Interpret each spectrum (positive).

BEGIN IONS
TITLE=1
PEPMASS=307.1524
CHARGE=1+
95.0497 5 C6H7O+
99.0448 4 C5H7O2+
105.0705 4 C8H9+
107.0862 5 C8H11+
109.0652 6 C7H9O+ (C8H15NaO4 lost)
119.0860 5 C9H11+ (C6H13NaO5 lost)
131.0858 5 C10H11+ (C5H13NaO5 lost)
133.1015 6 C10H13+ (C5H11NaO5 lost)
145.1014 5 C11H13+ (C4H11NaO5 lost)
157.1016 5 C12H13+ (C3H11NaO5 lost)
159.1174 6 C12H15+ (C3H9NaO5 lost)
171.1167 5 C13H15+ (C2H9NaO5 lost)
173.0965 5 C12H13O+ (C3H11NaO4 lost)
173.1328 5 C13H17+ (C2H7NaO5 lost)
187.1125 5 C13H15O+ (C2H9NaO4 lost)
191.1070 5 C12H15O2+ (C3H9NaO3 lost)
201.0914 5 C13H13O2+ (C2H11NaO3 lost)
201.1281 5 C14H17O+ (CH7NaO4 lost)
215.1075 5 C14H15O2+ (CH9NaO3 lost)
215.1436 5 C15H19O+ (H5NaO4 lost)
229.1227 6 C15H17O2+ (H7NaO3 lost)
243.1379 8
247.1324 5 C13H20NaO3+ (C2H4O2 lost)
261.1490 7
271.1329 6
271.1673 5
289.1431 10 C15H22NaO4+ (H2O lost)
307.1518 100 C15H24NaO5+ precursor
END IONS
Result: Tentative composition C15H24NaO5+. This scan alone may not settle the call. It comes off at 3.9 min.

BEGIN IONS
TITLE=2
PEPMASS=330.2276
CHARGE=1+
102.0556 100
189.0915 4
207.1023 3
217.0868 3
217.1226 3
231.1380 5 C15H19O2+ (C2H13NO3 lost)
235.0966 4
235.1343 4
240.1966 3
249.1488 6 C15H21O3+ (C2H11NO2 lost)
253.1071 4
267.1234 8
267.1597 4 C15H23O4+ (C2H9NO lost)
277.1076 3
277.1443 6
295.1191 4
295.1542 11
313.1288 10
END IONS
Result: The ion is C17H32NO5+. This scan alone may not settle the call. It comes off at 3.9 min.

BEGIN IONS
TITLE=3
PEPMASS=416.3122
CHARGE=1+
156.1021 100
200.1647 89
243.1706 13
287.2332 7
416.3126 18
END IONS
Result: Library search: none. Formula candidates: C21H42N3O5+ (100% of fragment height). Top candidate: [M+H]+ of C21H41N3O5. If C21H42N3O5+: fragment formulas: 287.2332 C15H31N2O3+, 243.1706 C12H23N2O3+, 200.1647 C11H22NO2+, 156.1021 C8H14NO2+. It comes off at 4.1 min.

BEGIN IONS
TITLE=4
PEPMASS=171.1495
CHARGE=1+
83.0862 15 C6H11+ (C3H8N2O lost)
89.0716 82 C3H9N2O+ (C6H10 lost)
97.0654 4 C6H9O+ (C3H10N2 lost)
135.1170 4
171.1494 100 C9H19N2O+ precursor
END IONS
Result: C9H19N2O+; most likely C9H18N2O as [M+H]+. No structure assigned. It comes off at 4.0 min.
Possible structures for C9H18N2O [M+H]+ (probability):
- 3-Cyclohexyl-1,1-dimethylurea, CN(C)C(=O)NC1CCCCC1, p=0.24
- 1-Cyclohexyl-3-ethylurea, CCNC(=O)NC1CCCCC1, p=0.05
- other, p=0.71

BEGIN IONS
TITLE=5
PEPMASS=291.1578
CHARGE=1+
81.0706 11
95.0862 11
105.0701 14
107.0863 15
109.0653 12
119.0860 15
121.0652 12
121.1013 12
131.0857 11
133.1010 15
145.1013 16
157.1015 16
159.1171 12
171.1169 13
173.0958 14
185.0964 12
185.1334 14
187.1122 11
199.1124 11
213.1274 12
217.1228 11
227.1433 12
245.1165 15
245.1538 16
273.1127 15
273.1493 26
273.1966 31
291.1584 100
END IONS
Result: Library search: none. No confident formula. Neutral losses: H2O to 273.1493, CH2O2 to 245.1538, C2H6O to 245.1165, C6H10O4 to 145.1013. Fragments with one fitting formula: 171.1169 C13H15+, 159.1171 C12H15+, 157.1015 C12H13+, 145.1013 C11H13+, 131.0857 C10H11+, 121.1013 C9H13+, 121.0652 C8H9O+, 119.0860 C9H11+, 109.0653 C7H9O+, 107.0863 C8H11+, 105.0701 C8H9+, 95.0862 C7H11+, 81.0706 C6H9+. It comes off at 4.0 min.

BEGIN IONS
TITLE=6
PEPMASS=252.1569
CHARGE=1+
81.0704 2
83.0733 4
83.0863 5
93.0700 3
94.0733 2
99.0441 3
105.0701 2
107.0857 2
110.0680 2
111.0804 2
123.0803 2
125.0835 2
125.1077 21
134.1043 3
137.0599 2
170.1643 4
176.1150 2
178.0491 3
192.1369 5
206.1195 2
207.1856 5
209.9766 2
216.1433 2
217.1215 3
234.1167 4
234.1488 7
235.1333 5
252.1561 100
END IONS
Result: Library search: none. No confident formula. Neutral losses: H2O + NH3 to 217.1215, C2H4O2 to 192.1369. Fragments with one fitting formula: 83.0863 C6H11+, 81.0704 C6H9+. It comes off at 4.1 min.

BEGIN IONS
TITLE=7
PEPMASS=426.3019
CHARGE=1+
86.0971 22 C5H12N+
295.2059 21 C21H27O+ (C6H13NO2 lost)
341.2115 100 C22H29O3+ (C5H11N lost)
426.3004 7 C27H40NO3+ precursor
END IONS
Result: C27H40NO3+; most likely C27H39NO3 as [M+H]+. No structure assigned. It comes off at 4.1 min.

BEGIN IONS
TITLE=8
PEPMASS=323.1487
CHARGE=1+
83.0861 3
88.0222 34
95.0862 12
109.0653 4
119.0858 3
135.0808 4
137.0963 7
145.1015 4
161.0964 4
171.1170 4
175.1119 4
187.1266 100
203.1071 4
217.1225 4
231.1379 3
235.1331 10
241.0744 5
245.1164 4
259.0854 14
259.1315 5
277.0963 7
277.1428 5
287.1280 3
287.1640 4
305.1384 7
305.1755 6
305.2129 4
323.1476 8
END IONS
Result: The ion is C17H23O6+. This scan alone may not settle the call. Some main peaks are unassigned, so the spectrum may be mixed. It comes off at 4.0 min.

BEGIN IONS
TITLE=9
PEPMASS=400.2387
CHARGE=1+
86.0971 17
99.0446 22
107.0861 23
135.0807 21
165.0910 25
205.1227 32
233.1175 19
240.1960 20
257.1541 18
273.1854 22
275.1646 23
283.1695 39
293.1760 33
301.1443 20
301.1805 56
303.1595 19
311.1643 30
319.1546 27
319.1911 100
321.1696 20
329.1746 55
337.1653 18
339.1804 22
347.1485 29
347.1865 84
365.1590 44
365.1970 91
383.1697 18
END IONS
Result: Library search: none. No confident formula. Fragments with one fitting formula: 135.0807 C9H11O+, 107.0861 C8H11+, 99.0446 C5H7O2+, 86.0971 C5H12N+. It comes off at 3.9 min.

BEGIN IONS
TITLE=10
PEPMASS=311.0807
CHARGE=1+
81.0706 13 C6H9+
92.0499 21 C6H6N+
93.0532 15
93.0705 14 C7H9+
107.0858 17 C8H11+
108.0449 49 C6H6NO+
109.0482 32
109.1018 19 C8H13+
110.0606 19 C6H8NO+
135.1161 13
156.0116 77 C6H6NO2S+ (C6H9N3O2 lost)
156.0771 100 C6H10N3O2+ (C6H5NO2S lost)
157.0151 74
157.0812 79
172.1333 13
217.1226 13 C12H15N3O+•
219.0260 17
230.1408 28
231.1383 24
246.1068 46
249.1483 20
259.1330 19
266.1749 21
277.1078 16
277.1435 49
294.1721 13
295.1176 13
295.1541 44
END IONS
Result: Likely Sulfadimethoxine, COc1cc(NS(=O)(=O)c2ccc(N)cc2)nc(OC)n1 or a close isomer (C12H14N4O4S, [M+H]+). It comes off at 4.1 min.
Possible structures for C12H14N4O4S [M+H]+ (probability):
- Sulfadimethoxine, COc1cc(NS(=O)(=O)c2ccc(N)cc2)nc(OC)n1, p=0.34
- Sulfadoxine, COc1ncnc(NS(=O)(=O)c2ccc(N)cc2)c1OC, p=0.15
- other, p=0.51

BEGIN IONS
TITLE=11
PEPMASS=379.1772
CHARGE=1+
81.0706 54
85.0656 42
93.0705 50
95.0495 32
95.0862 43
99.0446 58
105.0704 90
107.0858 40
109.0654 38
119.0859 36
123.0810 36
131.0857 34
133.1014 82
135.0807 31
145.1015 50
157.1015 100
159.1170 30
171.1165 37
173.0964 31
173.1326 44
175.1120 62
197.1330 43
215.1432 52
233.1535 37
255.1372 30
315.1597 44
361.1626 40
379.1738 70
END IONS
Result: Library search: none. Formula candidates: C21H23N4O3+ (91% of fragment height). Fragments with one fitting formula: 173.1326 C13H17+, 159.1170 C12H15+, 157.1015 C12H13+, 145.1015 C11H13+, 135.0807 C9H11O+, 133.1014 C10H13+, 131.0857 C10H11+, 123.0810 C8H11O+, 119.0859 C9H11+, 109.0654 C7H9O+, 107.0858 C8H11+, 105.0704 C8H9+, 99.0446 C5H7O2+, 95.0862 C7H11+, 95.0495 C6H7O+, 93.0705 C7H9+, 85.0656 C5H9O+, 81.0706 C6H9+. It comes off at 4.2 min.

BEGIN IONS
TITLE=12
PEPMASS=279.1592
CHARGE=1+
81.0707 29 C6H9+ (C10H14O4 lost)
83.0498 30 C5H7O+ (C11H16O3 lost)
93.0705 34 C7H9+ (C9H14O4 lost)
95.0862 21 C7H11+ (C9H12O4 lost)
107.0859 25 C8H11+ (C8H12O4 lost)
119.0859 29 C9H11+ (C7H12O4 lost)
121.0651 31 C8H9O+ (C8H14O3 lost)
135.0808 35 C9H11O+ (C7H12O3 lost)
139.0754 34 C8H11O2+ (C8H12O2 lost)
145.1015 31 C11H13+ (C5H10O4 lost)
159.1170 28 C12H15+ (C4H8O4 lost)
173.0962 34 C12H13O+ (C4H10O3 lost)
173.1327 25 C13H17+ (C3H6O4 lost)
181.0857 23 C10H13O3+ (C6H10O lost)
191.1073 23 C12H15O2+ (C4H8O2 lost)
201.0913 28 C13H13O2+ (C3H10O2 lost)
201.1280 29 C14H17O+ (C2H6O3 lost)
215.1073 27 C14H15O2+ (C2H8O2 lost)
215.1430 27
219.1020 28 C13H15O3+ (C3H8O lost)
219.1385 38 C14H19O2+ (C2H4O2 lost)
233.1177 34 C14H17O3+ (C2H6O lost)
233.1541 22 C15H21O2+ (CH2O2 lost)
243.1382 29 C16H19O2+ (2 H2O lost)
261.1125 31
261.1484 50
262.1889 25
279.1593 100 C16H23O4+ precursor
END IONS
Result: The ion is C16H23O4+. It comes off at 4.0 min.

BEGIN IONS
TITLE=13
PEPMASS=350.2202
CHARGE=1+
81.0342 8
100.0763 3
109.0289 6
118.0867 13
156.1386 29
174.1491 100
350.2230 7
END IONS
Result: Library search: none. No confident formula. Fragments with one fitting formula: 118.0867 C5H12NO2+, 109.0289 C6H5O2+, 81.0342 C5H5O+. It comes off at 3.9 min.

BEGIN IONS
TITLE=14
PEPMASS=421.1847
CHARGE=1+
81.0706 20 C6H9+
91.0550 15 C7H7+
93.0705 23 C7H9+
105.0705 19 C8H9+
107.0862 20 C8H11+
109.0651 25 C7H9O+
119.0861 19 C9H11+
121.0654 15 C8H9O+
131.0858 18 C10H11+
133.1015 21 C10H13+
135.0808 18 C9H11O+
145.1019 20 C11H13+
149.0968 16 C10H13O+
157.1014 23 C12H13+
161.0965 18 C11H13O+
173.0965 15 C12H13O+
189.0920 15 C12H13O2+
209.1334 16 C16H17+
241.1225 15 C16H17O2+ (C6H12O6 lost)
297.1500 18 C19H21O3+ (C3H8O5 lost)
311.1655 16 C20H23O3+ (C2H6O5 lost)
339.1596 20 C21H23O4+ (CH6O4 lost)
343.1545 21 C20H23O5+ (C2H6O3 lost)
357.1708 25 C21H25O5+ (CH2O2 + H2O lost)
375.1803 20
385.1659 15 C22H25O6+ (2 H2O lost)
403.1736 38
421.1892 100 C22H29O8+ precursor
END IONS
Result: C22H29O8+; most likely C22H28O8 as [M+H]+. No structure assigned. It comes off at 4.0 min.

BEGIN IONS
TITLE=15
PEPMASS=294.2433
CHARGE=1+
79.0549 37 C6H7+
81.0706 46 C6H9+
83.0862 20 C6H11+
93.0705 50 C7H9+
95.0861 32 C7H11+ (C11H21NO2 lost)
97.1019 36 C7H13+ (C11H19NO2 lost)
99.0811 20 C6H11O+ (C12H21NO lost)
105.0702 22 C8H9+ (C10H23NO2 lost)
107.0860 61 C8H11+ (C10H21NO2 lost)
109.1017 36 C8H13+ (C10H19NO2 lost)
119.0857 22 C9H11+ (C9H21NO2 lost)
121.1015 32 C9H13+ (C9H19NO2 lost)
125.0965 54 C8H13O+ (C10H19NO lost)
133.1016 22 C10H13+ (C8H19NO2 lost)
135.0807 37 C9H11O+ (C9H21NO lost)
135.1170 30 C10H15+ (C8H17NO2 lost)
147.1170 30 C11H15+ (C7H17NO2 lost)
151.1120 28 C10H15O+ (C8H17NO lost)
153.0911 26 C9H13O2+ (C9H19N lost)
161.1328 27 C12H17+ (C6H15NO2 lost)
163.0757 34
165.1278 20 C11H17O+ (C7H15NO lost)
170.1178 59 C9H16NO2+ (C9H16 lost)
203.1276 36
241.1949 20
259.1548 53
259.2059 25 C18H27O+ (H2O + NH3 lost)
277.2164 100 C18H29O2+ (NH3 lost)
END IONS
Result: A weak lead: FA 18:3;O amide, C18H31NO2, [M+H]+. It comes off at 4.0 min.

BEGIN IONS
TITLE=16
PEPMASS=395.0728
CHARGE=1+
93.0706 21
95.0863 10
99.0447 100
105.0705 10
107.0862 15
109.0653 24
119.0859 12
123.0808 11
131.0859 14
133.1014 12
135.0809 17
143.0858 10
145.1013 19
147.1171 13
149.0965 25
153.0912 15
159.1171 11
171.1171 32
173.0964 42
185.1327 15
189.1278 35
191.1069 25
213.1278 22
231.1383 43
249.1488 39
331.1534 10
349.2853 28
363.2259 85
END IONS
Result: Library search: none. No confident formula. Fragments with one fitting formula: 171.1171 C13H15+, 159.1171 C12H15+, 149.0965 C10H13O+, 147.1171 C11H15+, 145.1013 C11H13+, 143.0858 C11H11+, 135.0809 C9H11O+, 133.1014 C10H13+, 131.0859 C10H11+, 123.0808 C8H11O+, 119.0859 C9H11+, 109.0653 C7H9O+, 107.0862 C8H11+, 105.0705 C8H9+, 99.0447 C5H7O2+, 95.0863 C7H11+, 93.0706 C7H9+. It comes off at 3.9 min.

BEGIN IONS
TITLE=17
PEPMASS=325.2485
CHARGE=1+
81.0707 29 C6H9+
84.0815 25 C5H10N+
93.0705 26 C7H9+
95.0861 25 C7H11+
105.0701 21 C8H9+
107.0859 24 C8H11+
109.1018 29 C8H13+
119.0860 24 C9H11+
121.1015 33 C9H13+
133.1014 32 C10H13+ (C8H20N2O3 lost)
135.1170 20 C10H15+ (C8H18N2O3 lost)
145.1013 23 C11H13+ (C7H20N2O3 lost)
147.1170 26 C11H15+ (C7H18N2O3 lost)
154.1229 100 C9H16NO+ (C9H17NO2 lost)
159.1169 22 C12H15+ (C6H18N2O3 lost)
161.0963 23 C11H13O+ (C7H20N2O2 lost)
171.1171 20 C13H15+ (C5H18N2O3 lost)
171.1494 60 C9H19N2O+ (C9H14O2 lost)
175.1121 25 C12H15O+ (C6H18N2O2 lost)
187.1119 19
255.1750 26
261.1491 20
272.2014 22 C18H26NO+ (2 H2O + NH3 lost)
273.1852 47
289.1806 21
290.2113 38
307.1542 20
325.2461 28 C18H33N2O3+ precursor
END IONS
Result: C18H33N2O3+; most likely C18H32N2O3 as [M+H]+. No structure assigned. This scan alone may not settle the call. It comes off at 4.2 min.

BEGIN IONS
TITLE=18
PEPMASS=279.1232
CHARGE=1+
81.0706 13 C6H9+ (C9H10O5 lost)
83.0498 20 C5H7O+ (C10H12O4 lost)
93.0705 18 C7H9+ (C8H10O5 lost)
97.0654 21 C6H9O+ (C9H10O4 lost)
109.0653 14 C7H9O+ (C8H10O4 lost)
119.0860 11 C9H11+ (C6H8O5 lost)
137.0598 13 C8H9O2+ (C7H10O3 lost)
141.0548 48 C7H9O3+ (C8H10O2 lost)
145.1015 13 C11H13+ (C4H6O5 lost)
149.0600 23 C9H9O2+ (C6H10O3 lost)
159.1169 19 C12H15+ (C3H4O5 lost)
165.0549 17 C9H9O3+ (C6H10O2 lost)
173.0962 14 C12H13O+ (C3H6O4 lost)
187.1118 24 C13H15O+ (C2H4O4 lost)
193.0500 33 C10H9O4+ (C5H10O lost)
201.0914 16 C13H13O2+ (C2H6O3 lost)
205.0859 12 C12H13O3+ (C3H6O2 lost)
205.1226 14 C13H17O2+ (C2H2O3 lost)
215.1070 78 C14H15O2+ (CH2O2 + H2O lost)
219.1019 14 C13H15O3+ (C2H4O2 lost)
219.1396 12
219.1859 100
233.1174 70 C14H17O3+ (CH2O2 lost)
243.1018 56 C15H15O3+ (2 H2O lost)
247.1807 79
261.1129 89 C15H17O4+ (H2O lost)
261.1484 19
279.1230 48 C15H19O5+ precursor
END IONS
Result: The ion is C15H19O5+. It comes off at 4.1 min.

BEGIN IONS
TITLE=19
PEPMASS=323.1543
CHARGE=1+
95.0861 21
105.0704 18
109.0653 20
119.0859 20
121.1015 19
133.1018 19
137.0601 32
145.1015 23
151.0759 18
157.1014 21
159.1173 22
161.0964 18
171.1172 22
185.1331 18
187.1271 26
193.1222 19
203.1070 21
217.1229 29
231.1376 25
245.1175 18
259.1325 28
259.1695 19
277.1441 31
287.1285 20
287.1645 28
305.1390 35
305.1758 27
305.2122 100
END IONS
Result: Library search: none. No confident formula. Fragments with one fitting formula: 171.1172 C13H15+, 159.1173 C12H15+, 145.1015 C11H13+, 133.1018 C10H13+, 121.1015 C9H13+, 119.0859 C9H11+, 109.0653 C7H9O+, 105.0704 C8H9+, 95.0861 C7H11+. It comes off at 3.9 min.

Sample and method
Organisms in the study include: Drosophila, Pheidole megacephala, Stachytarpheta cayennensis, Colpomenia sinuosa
Mass spectrometer: Q Exactive
Preparation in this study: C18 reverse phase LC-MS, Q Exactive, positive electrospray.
Sample: method: C18 reverse phase, positive mode, Q Exactive; latitude and longitude as deposited: 21.64 N, 158.07 W; extract: methanol (100%); material: seawater dissolved organic matter
Data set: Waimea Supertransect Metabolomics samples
